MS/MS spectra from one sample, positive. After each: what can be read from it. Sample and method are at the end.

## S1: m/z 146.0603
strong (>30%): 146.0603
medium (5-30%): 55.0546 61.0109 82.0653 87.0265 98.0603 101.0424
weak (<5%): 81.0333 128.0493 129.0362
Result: The ion is C9H8NO+. The spectrum may be mixed. Retention time: 1.6 min. Collision energy 30.

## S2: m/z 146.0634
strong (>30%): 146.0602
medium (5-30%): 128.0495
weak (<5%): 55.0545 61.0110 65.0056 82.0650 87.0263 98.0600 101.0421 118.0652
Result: Fragments with one fitting formula: 98.0600 C5H8NO+, 82.0650 C5H8N+, 55.0545 C4H7+. No confident formula. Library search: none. The spectrum may be mixed. Retention time: 1.5 min. Collision energy 30.

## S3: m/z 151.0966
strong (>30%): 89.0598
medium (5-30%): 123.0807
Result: [M+H]+ of C6H14O4, probably Triethylene glycol, OCCOCCOCCO. Class: Organooxygen compounds. (p = 0.73). Retention time: 1.6 min. Collision energy 30.
Annotated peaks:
89.0598 = C4H9O2+ from *CCOCCO
Possible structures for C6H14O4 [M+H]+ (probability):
0.73 Triethylene glycol, OCCOCCOCCO
0.27 none of these

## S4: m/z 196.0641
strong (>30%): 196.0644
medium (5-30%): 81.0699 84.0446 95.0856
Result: Best ion formula, uncertain: C6H14NO4S+. A better scan would help confirm this. (p = 0.87) The spectrum may be mixed. Retention time: 1.6 min. Collision energy 30.
Annotated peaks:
81.0699 = C6H9+
84.0446 = C4H6NO+
196.0644 = C6H14NO4S+ precursor

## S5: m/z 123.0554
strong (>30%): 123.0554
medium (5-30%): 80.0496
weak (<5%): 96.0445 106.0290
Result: Likely Nicotinamide, NC(=O)c1cccnc1 or a close isomer (C6H6N2O, [M+H]+). Class: Pyridines and derivatives. (p = 0.71). Retention time: 1.6 min. Collision energy 30.
Annotated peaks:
80.0496 = C5H6N+
96.0445 = C5H6NO+
106.0290 = C6H4NO+
123.0554 = C6H7N2O+ precursor
Possible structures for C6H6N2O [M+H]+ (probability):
0.44 Nicotinamide, NC(=O)c1cccnc1
0.56 none of these

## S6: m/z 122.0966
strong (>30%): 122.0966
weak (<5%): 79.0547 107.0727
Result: Ion C8H12N+, likely [M+H]+ of C8H11N; structure open. A better scan would help confirm this. (p = 0.80). Retention time: 1.6 min. Collision energy 30.
Annotated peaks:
79.0547 = C6H7+
107.0727 = C7H9N+•
122.0966 = C8H12N+ precursor
Possible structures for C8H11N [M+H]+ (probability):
0.30 3,5-Xylidine, Cc1cc(C)cc(N)c1
0.10 2,5-Xylidine, Cc1ccc(C)c(N)c1
0.09 3,4-Dimethylaniline, Cc1ccc(N)cc1C
0.08 2,4,6-Trimethylpyridine, Cc1cc(C)nc(C)c1
0.43 none of these

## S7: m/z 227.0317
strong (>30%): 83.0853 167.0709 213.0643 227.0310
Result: The ion is C8H12KO5+. Another ion of the same compound would help confirm this. Retention time: 1.6 min. Collision energy 30.

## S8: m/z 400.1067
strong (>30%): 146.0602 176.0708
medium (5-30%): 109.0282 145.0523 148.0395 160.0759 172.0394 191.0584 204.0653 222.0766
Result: Best ion formula, uncertain: C17H22NO8S+. (p = 0.81). Retention time: 1.6 min. Collision energy 30.
Annotated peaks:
109.0282 = C6H5O2+
145.0523 = C9H7NO+•
146.0602 = C9H8NO+
148.0395 = C8H6NO2+
160.0759 = C10H10NO+
172.0394 = C10H6NO2+
176.0708 = C10H10NO2+
191.0584 = C10H9NO3+•
204.0653 = C11H10NO3+
222.0766 = C11H12NO4+

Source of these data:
Organism: Arabidopsis thaliana
Instrument: Thermo Q Exactive HF hybrid Orbitrap
Material: plant tissue
Method: HILIC amide, positive mode
Data set: Arabidopsis Nit1 knockout metabolomics
